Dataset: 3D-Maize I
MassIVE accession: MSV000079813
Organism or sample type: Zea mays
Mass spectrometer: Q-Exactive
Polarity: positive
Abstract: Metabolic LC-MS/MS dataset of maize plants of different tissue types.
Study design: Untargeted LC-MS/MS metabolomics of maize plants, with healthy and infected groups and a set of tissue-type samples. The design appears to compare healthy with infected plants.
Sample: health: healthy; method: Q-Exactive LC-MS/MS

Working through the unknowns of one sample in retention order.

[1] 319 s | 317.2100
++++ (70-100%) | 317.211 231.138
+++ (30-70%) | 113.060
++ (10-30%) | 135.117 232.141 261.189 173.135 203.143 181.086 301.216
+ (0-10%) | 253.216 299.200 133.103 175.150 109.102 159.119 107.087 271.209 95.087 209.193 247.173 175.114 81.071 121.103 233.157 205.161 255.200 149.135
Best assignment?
Ion formula probably C18H30NaO3+. This scan alone may not settle the call.

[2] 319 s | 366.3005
++++ (70-100%) | 303.232 [C20H31O2+ (loss of C2H9NO)] 321.241
+++ (30-70%) | 343.164
++ (10-30%) | 304.241 [C20H32O2+•] 321.208 285.224 322.251 [C20H34O3+•] 95.087 [C7H11+] 109.102 [C8H13+] 320.233 81.071 [C6H9+]
+ (0-10%) | 93.071 [C7H9+] 256.025 325.218 97.102 [C7H13+] 123.118 257.230 119.086 [C9H11+] 305.216 149.134 83.087 [C6H11+] 331.267 139.830 135.939
Best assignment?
Ion formula probably C22H40NO3+.

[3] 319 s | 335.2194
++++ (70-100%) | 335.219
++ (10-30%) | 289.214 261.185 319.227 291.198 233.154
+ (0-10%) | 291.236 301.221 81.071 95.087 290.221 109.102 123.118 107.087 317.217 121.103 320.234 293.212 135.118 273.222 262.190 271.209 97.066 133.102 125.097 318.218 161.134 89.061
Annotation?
Ion formula probably C18H32NaO4+.
